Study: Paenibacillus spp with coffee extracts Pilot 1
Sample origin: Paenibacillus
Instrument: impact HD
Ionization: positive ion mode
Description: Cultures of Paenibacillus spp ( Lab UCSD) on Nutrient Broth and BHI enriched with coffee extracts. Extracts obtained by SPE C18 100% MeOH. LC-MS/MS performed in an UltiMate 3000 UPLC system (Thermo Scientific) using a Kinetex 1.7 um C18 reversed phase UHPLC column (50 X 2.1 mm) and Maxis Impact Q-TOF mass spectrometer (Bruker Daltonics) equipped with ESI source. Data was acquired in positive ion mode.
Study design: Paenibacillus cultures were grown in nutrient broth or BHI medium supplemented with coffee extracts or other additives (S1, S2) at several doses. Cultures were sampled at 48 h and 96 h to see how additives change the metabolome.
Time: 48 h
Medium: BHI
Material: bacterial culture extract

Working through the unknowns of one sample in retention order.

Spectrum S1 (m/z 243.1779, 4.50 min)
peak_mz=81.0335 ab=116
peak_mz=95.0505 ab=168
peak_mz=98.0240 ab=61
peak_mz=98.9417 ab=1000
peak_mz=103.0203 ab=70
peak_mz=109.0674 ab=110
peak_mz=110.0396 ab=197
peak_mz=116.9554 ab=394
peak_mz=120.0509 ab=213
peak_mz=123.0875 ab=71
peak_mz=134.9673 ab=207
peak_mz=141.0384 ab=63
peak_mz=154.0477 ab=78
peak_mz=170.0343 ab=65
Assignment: Formula: undetermined. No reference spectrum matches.

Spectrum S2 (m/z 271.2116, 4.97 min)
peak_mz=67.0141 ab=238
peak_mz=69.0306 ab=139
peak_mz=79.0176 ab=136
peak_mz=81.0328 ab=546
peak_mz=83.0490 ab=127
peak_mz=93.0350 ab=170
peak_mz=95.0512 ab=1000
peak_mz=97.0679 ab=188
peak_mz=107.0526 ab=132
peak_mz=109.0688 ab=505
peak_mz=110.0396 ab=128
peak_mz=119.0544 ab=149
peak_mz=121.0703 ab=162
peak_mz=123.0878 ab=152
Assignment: Formula: undetermined. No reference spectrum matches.

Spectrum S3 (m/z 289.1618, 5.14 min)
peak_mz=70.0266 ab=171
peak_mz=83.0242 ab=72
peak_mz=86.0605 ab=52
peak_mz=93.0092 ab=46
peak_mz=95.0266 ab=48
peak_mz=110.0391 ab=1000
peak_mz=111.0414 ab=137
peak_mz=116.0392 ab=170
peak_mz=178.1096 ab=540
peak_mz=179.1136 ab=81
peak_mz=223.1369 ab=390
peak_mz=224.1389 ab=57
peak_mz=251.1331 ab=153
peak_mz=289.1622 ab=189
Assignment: Fragments with one fitting formula: 86.0605 C4H8NO+, 83.0242 C3H3N2O+. Formula: undetermined. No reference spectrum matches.

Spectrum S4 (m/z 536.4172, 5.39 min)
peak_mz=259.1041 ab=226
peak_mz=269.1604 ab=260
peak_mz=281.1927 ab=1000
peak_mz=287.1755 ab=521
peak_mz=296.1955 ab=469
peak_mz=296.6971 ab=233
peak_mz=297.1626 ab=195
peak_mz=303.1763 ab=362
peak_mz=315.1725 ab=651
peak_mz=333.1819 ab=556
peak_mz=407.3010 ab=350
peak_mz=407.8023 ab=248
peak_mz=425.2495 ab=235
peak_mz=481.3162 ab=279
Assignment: Formula: undetermined. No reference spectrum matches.

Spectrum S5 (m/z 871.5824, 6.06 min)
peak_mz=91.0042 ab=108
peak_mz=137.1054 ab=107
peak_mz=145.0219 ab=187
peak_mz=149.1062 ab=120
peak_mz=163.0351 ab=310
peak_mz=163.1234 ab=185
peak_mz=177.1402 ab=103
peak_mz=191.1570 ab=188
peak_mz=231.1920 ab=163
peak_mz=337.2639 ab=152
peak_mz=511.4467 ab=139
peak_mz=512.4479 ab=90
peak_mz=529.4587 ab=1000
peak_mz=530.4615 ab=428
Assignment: Fragments with one fitting formula: 163.1234 C10H15N2+. Formula: undetermined. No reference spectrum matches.

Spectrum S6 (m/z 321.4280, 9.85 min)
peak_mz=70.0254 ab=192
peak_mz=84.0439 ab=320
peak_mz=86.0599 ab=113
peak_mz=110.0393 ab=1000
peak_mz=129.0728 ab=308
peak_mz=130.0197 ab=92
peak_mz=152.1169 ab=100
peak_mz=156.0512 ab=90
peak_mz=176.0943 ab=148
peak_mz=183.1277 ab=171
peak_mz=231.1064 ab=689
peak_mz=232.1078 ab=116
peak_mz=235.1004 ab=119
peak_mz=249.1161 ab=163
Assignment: Fragments with one fitting formula: 86.0599 C4H8NO+, 84.0439 C4H6NO+. Commonly read as 84.0439 (glutamate or glutamine fragment), though other structures fit. Formula: undetermined. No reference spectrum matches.
